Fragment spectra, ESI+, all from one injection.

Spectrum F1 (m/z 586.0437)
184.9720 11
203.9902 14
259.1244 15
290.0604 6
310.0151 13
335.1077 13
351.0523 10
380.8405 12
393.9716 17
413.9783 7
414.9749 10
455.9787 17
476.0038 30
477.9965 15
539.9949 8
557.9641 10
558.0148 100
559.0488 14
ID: Precursor loses C2H4 to 558.0148. Candidate ion formulas, none certain: C15H23N3NaO16P2+, score 0.46. Eluted at 1.1 min.

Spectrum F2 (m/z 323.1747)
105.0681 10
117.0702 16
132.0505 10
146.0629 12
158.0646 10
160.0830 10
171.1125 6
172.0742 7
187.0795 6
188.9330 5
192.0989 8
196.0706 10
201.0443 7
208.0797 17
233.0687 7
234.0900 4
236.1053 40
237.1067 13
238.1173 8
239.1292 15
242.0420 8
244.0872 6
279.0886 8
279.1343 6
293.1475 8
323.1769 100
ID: C20H23N2O2+; most likely C20H22N2O2 as [M+H]+. No structure assigned. Eluted at 2.3 min.

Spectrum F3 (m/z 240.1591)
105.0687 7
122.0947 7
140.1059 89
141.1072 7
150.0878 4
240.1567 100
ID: Candidate ion formulas, none certain: C13H22NO3+, score 0.33. Eluted at 2.8 min.

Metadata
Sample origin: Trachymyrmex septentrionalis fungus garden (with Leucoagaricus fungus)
Instrument: maXis
Study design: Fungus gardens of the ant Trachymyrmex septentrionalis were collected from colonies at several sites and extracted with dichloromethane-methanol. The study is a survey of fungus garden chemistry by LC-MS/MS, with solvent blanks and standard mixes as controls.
Health: healthy
Latitude and longitude as deposited: 34.41 N, 78.98 W
Extract: dichloromethane-methanol 2:1
Method: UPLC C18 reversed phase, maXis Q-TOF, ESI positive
Setting: North Carolina (colony collection site)
Material: fungus garden
Data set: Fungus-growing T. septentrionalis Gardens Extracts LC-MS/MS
